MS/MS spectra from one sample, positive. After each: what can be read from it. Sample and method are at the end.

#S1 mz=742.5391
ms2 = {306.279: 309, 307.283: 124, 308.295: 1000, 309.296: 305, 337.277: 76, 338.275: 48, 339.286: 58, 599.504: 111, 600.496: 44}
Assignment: C41H77NO8P+; most likely C41H76NO8P as [M+H]+. No structure assigned. Confidence 0.74. tR 7.8 min.
Fragment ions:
  m/z 306.279 C20H36NO+
  m/z 308.295 C20H38NO+
  m/z 599.504 C39H67O4+ (C2H10NO4P lost)
  m/z 600.496 C38H66NO4+ (C3H11O4P lost)
Structure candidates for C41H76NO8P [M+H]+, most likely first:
  CCCCCC=CCC=CCCCCCCCC(=O)OCC(O)COP(=O)(O)OCCNC(=O)CCCCCCCCCC=CCCCCCC, p=30%
  other, p=70%

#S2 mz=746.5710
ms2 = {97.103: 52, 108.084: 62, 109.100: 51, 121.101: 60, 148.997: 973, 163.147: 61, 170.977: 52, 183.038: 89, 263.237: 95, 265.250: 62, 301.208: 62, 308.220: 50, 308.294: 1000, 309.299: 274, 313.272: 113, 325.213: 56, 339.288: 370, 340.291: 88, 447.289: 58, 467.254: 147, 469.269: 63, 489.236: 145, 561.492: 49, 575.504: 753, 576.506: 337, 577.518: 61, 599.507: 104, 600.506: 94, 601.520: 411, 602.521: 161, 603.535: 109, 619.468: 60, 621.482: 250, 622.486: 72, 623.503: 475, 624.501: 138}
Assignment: By mass alone: 121.101 C9H13+, 109.100 C8H13+. Formula: undetermined. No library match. tR 10.9 min.

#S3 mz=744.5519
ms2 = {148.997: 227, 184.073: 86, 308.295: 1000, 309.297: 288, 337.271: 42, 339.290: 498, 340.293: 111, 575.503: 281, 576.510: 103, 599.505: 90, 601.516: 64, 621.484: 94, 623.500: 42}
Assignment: C41H79NO8P+; most likely C41H78NO8P as [M+H]+. No structure assigned. Confidence 0.74. tR 10.4 min.
Fragment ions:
  m/z 184.073 C5H15NO4P+
  m/z 308.295 C20H38NO+
  m/z 339.290 C21H39O3+
  m/z 575.503 C37H67O4+ (C4H12NO4P lost)
  m/z 576.510 C33H71NO4P+ (C8H8O4 lost)
  m/z 599.505 C39H67O4+ (C2H12NO4P lost)
  m/z 601.516 C39H69O4+ (C2H10NO4P lost)
  m/z 621.484 C34H70O7P+ (C7H9NO lost)
  m/z 623.500 C34H72O7P+ (C7H7NO lost)
Structure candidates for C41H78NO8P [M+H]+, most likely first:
  LNAPE 18:1/N-18:1, CCCCCCCCC=CCCCCCCCC(=O)NCCOP(=O)(O)OCC(O)COC(=O)CCCCCCCC=CCCCCCCCC, p=30%
  other, p=70%

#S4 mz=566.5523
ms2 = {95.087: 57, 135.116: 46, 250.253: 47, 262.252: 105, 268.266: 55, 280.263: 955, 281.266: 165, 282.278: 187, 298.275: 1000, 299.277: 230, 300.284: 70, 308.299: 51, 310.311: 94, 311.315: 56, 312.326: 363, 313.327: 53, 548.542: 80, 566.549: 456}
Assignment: Tentative formulas, best first: C36H72NO3+ (score 0.92, explains 57%). Top candidate: [M+H]+ of C36H71NO3. If C36H72NO3+: fragment formulas: 548.542 C36H70NO2+, 312.326 C20H42NO+, 310.311 C20H40NO+, 298.275 C18H36NO2+, 282.278 C18H36NO+, 280.263 C18H34NO+, 262.252 C18H32N+, 250.253 C17H32N+, 135.116 C10H15+. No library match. tR 9.7 min.

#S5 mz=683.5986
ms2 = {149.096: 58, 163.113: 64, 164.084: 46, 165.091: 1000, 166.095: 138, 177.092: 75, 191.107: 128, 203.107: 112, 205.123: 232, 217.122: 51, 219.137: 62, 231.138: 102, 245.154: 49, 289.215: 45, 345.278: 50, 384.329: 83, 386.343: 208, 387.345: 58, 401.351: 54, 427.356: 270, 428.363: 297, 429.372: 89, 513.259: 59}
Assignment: Tentative formulas, best first: C45H79O4+ (score 0.49, explains 67%). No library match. tR 11.1 min.

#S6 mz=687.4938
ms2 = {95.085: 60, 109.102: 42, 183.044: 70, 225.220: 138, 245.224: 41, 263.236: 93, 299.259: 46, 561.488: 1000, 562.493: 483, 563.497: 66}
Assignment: [M+H]+ of C38H71O8P; a weak lead is CCCCCC=CCC=CCCCCCCCC(=O)OC(COC(=O)CCCCCCCCCCCCCC)COP(=O)(O)OCC or something close to it. Confidence 0.52. tR 10.0 min.
Fragment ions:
  m/z 95.085 C7H11+
  m/z 109.102 C8H13+
  m/z 183.044 C12H7O2+
  m/z 263.236 C18H31O+
  m/z 299.259 C18H35O3+
  m/z 561.488 C36H65O4+ (C2H7O4P lost)
Structure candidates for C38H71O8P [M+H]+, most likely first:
  CCCCCC=CCC=CCCCCCCCC(=O)OC(COC(=O)CCCCCCCCCCCCCC)COP(=O)(O)OCC, p=52%
  CCCC=CCCCCCCCC(=O)OCC(COP(=O)(O)OCC)OC(=O)CCCCCCCCCC=CCCCCCCCC, p=3%
  other, p=45%

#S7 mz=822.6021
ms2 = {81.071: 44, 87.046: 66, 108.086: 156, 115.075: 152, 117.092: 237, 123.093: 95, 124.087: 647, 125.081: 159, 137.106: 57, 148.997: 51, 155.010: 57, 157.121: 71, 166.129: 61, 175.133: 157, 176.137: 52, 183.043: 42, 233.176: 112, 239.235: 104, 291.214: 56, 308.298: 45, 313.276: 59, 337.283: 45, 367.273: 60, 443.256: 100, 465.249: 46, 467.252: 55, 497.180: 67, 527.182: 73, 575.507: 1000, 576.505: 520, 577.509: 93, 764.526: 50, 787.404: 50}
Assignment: Tentative composition C47H85NO8P+. tR 10.6 min.
Fragment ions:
  m/z 115.075 C6H11O2+
  m/z 117.092 C6H13O2+
  m/z 155.010 C3H8O5P+
  m/z 175.133 C9H19O3+
  m/z 233.176 C15H23NO+•
  m/z 575.507 C40H65NO+•

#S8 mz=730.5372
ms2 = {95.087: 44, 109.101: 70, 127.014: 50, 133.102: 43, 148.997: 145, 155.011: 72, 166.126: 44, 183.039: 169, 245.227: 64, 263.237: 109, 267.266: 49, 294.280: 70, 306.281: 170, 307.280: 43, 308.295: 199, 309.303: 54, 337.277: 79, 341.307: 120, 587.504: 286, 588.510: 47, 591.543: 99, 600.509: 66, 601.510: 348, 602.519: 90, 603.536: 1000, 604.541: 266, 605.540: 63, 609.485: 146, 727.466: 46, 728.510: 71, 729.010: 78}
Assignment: Tentative composition C40H77NO8P+. Confidence 0.80. tR 9.9 min.
Fragment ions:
  m/z 109.101 C8H13+
  m/z 155.011 C3H8O5P+
  m/z 245.227 C18H29+
  m/z 263.237 C18H31O+
  m/z 308.295 C20H38NO+
  m/z 341.307 C24H39N+•
  m/z 587.504 C38H67O4+ (C2H10NO4P lost)
  m/z 600.509 C35H71NO4P+ (C5H6O4 lost)
  m/z 603.536 C39H71O4+ (CH6NO4P lost)
  m/z 609.485 C33H70O7P+ (C7H7NO lost)

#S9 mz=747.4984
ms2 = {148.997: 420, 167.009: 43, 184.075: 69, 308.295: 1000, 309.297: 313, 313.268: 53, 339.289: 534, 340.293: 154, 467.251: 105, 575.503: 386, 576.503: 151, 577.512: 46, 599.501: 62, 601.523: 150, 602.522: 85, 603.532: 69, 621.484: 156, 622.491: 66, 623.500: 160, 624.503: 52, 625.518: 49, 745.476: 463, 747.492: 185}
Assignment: C41H73NaO8P+; most likely C41H73O8P as [M+Na]+. No structure assigned. tR 10.5 min.

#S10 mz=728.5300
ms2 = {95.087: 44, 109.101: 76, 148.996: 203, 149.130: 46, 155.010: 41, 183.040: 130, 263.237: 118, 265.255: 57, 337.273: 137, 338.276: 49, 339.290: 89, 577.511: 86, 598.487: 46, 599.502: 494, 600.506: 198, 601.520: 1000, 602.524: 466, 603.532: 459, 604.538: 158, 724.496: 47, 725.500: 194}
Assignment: Tentative composition C41H76O8P+. What was isolated is the M+1 isotope of that ion. Confidence 0.60. tR 10.9 min.

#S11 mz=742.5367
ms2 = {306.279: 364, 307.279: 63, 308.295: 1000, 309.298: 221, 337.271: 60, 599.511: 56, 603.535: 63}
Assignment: Tentative composition C41H77NO8P+. Confidence 0.68. tR 8.4 min.
Fragment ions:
  m/z 306.279 C20H36NO+
  m/z 308.295 C20H38NO+
  m/z 603.535 C39H71O4+ (C2H6NO4P lost)
Structure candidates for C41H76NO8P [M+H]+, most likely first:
  LNAPE 18:1/N-18:2, CCCCCC=CCC=CCCCCCCCC(=O)NCCOP(=O)(O)OCC(O)COC(=O)CCCCCCCC=CCCCCCCCC, p=30%
  other, p=70%

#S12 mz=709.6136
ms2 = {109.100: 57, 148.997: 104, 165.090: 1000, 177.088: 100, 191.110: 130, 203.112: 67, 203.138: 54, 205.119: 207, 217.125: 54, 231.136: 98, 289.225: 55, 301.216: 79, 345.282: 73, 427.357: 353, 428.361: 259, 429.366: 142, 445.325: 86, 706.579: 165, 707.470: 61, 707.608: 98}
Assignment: Tentative composition C47H81O4+. Confidence 0.79. tR 11.2 min.
Fragment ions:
  m/z 165.090 C10H13O2+
  m/z 301.216 C20H29O2+
  m/z 427.357 C29H47O2+

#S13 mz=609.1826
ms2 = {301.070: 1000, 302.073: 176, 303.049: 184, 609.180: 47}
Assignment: C28H33O15+; most likely C28H33O15 as [M]+. No structure assigned. Likely class: Flavonoids. Confidence 0.71. tR 3.3 min.
Fragment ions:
  m/z 301.070 C16H13O6+
  m/z 303.049 C15H11O7+
  m/z 609.180 C28H33O15+ precursor

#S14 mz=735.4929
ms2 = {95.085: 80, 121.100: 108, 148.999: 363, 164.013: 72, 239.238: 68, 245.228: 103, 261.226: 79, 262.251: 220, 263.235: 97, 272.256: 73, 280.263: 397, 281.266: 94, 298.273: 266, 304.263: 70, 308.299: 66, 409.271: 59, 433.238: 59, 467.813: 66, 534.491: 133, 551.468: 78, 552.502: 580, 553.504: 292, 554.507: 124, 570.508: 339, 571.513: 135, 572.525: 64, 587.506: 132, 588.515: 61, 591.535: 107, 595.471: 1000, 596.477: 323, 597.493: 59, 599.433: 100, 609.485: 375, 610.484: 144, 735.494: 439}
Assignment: Tentative composition C40H73NaO8P+. Another ion of the same compound would help confirm this. Confidence 0.82. tR 9.7 min.
Fragment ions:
  m/z 95.085 C7H11+
  m/z 263.235 C16H32NaO+
  m/z 551.468 C34H63O5+ (C6H10NaO3P lost)
  m/z 587.506 C38H67O4+ (C2H6NaO4P lost)
  m/z 591.535 C38H71O4+ (C2H2NaO4P lost)
  m/z 735.494 C40H73NaO8P+ precursor

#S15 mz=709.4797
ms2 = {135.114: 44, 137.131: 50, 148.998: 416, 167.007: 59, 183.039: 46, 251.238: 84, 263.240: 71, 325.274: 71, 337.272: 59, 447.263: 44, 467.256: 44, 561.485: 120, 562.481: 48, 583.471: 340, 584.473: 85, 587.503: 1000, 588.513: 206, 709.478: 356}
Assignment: [M+Na]+ of C38H71O8P; a weak lead is CCCCCC=CCC=CCCCCCCCC(=O)OC(COC(=O)CCCCCCCCCCCCCC)COP(=O)(O)OCC or something close to it. Another ion of the same compound would help confirm this. Confidence 0.68. tR 9.9 min.
Fragment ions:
  m/z 148.998 C2H7NaO4P+
  m/z 251.238 C17H31O+
  m/z 325.274 C20H37O3+
  m/z 447.263 C24H41NaO4P+
  m/z 587.503 C36H68NaO4+ (C2H3O4P lost)
  m/z 709.478 C38H71NaO8P+ precursor

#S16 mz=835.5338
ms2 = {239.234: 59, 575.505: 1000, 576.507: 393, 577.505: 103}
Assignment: A weak lead: PI 34:2, C43H79O13P, [M+H]+. Confidence 0.64. tR 7.4 min.
Fragment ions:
  m/z 575.505 C37H67O4+
  m/z 577.505 C33H69O7+

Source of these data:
Source given for the study: food metagenome
Acquired on: maXis
Run details: method: dilution 5x; material: cherry, farmer's market
Project: GFOP - subsets - Qemistree
Keywords: food, global foodomics
Accession: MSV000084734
